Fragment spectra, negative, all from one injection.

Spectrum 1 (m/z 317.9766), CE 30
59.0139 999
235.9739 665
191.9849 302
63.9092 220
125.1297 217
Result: Probably not a sample metabolite as such: salt cluster ion, C6H11NO8PNaK-. A better scan would help confirm this. tR 1488 s.

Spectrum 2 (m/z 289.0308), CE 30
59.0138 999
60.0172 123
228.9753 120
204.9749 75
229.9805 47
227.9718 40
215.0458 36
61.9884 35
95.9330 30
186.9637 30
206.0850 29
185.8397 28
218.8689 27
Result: Not annotated. The spectrum may be mixed. tR 1488 s.

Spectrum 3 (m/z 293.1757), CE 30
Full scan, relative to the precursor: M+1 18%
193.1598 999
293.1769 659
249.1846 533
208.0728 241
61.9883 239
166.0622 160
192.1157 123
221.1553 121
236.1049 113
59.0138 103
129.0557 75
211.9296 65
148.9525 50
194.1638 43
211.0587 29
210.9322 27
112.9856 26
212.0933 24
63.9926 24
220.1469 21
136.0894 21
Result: The ion is C17H25O4-. A better scan would help confirm this. tR 1489 s.
Annotated peaks: 293.1769: precursor; 236.1049: C13H16O4-•; 221.1553: C14H21O2- (C3H4O2 lost); 193.1598: C13H21O-; 192.1157: C12H16O2-•; 129.0557: C6H9O3-; 59.0138: C2H3O2-

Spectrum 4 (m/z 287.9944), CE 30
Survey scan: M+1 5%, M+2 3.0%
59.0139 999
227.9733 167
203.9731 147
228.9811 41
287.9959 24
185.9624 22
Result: Ranked ion formulas (unconfirmed): C8H8N3O5P2- 0.64; C6H11NO8PS- 0.28. Top candidate: [M-H]- of C8H9N3O5P2. If C8H8N3O5P2-: main product ions: 227.9733 C6H4N3O3P2-, 203.9731 C4H4N3O3P2-, 59.0139 C2H3O2-. Neutral losses: C2H4O2 to 227.9733. tR 1489 s.

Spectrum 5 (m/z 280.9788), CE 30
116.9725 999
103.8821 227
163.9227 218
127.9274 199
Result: Reads as inorganic or metal-containing ion. The spectrum may be mixed. tR 1490 s.

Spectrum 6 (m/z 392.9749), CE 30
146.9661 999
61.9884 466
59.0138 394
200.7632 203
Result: Probably not a sample metabolite as such: salt cluster ion, C6H9N2O12Na4-. The spectrum may be mixed. tR 1490 s.

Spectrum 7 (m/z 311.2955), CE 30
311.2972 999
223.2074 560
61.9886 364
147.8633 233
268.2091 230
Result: Tentative composition C20H39O2-. The spectrum may be mixed. tR 1490 s.

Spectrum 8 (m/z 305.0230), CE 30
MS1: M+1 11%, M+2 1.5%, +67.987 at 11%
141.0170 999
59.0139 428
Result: Probably not a sample metabolite as such: salt cluster ion, C8H12O8Na3-. tR 1490 s.

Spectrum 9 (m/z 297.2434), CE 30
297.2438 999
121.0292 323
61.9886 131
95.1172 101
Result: Tentative composition C18H33O3-. The spectrum may be mixed. tR 1490 s.

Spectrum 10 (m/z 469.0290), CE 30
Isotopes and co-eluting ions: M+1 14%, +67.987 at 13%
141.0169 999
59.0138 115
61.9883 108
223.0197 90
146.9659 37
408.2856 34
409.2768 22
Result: Probably not a sample metabolite as such: salt cluster ion, C12H18O12Na5-. tR 1491 s.

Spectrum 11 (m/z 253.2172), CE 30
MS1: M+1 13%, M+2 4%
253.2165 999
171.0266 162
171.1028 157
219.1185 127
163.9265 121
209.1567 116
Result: Tentative composition C16H29O2-. A better scan would help confirm this. tR 1491 s.

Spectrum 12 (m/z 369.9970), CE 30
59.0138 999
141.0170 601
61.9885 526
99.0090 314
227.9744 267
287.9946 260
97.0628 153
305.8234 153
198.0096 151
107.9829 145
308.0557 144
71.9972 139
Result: Probably not a sample metabolite as such: magnesium adduct ion, MgC16H9NO6Cl-. The spectrum may be mixed. tR 1492 s.

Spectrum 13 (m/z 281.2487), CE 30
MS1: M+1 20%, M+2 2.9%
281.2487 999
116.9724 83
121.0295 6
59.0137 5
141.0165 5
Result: Tentative composition C18H33O2-. tR 1493 s.

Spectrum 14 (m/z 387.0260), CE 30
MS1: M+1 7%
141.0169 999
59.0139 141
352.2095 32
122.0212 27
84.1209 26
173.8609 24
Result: Probably not a sample metabolite as such: salt cluster ion, C10H15O10Na4-. tR 1493 s.

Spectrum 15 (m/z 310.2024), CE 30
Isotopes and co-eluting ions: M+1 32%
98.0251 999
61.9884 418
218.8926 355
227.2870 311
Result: Tentative composition C17H28NO4-. A better scan would help confirm this. tR 1493 s.
Annotated peaks: 98.0251: C4H4NO2-

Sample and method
Organism: Caenorhabditis elegans
Acquired on: Thermo Orbitrap ID-X Tribrid
Preparation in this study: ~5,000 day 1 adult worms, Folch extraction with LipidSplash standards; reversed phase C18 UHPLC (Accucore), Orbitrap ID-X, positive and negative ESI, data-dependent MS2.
Medium: NGM plates with OP50, 51 mM NaCl
Material: whole worms (day 1 adults)
Genotype: osm-8(dr170) mutant
Method: negative mode lipidomics, C18
Time: day 1 adult
Data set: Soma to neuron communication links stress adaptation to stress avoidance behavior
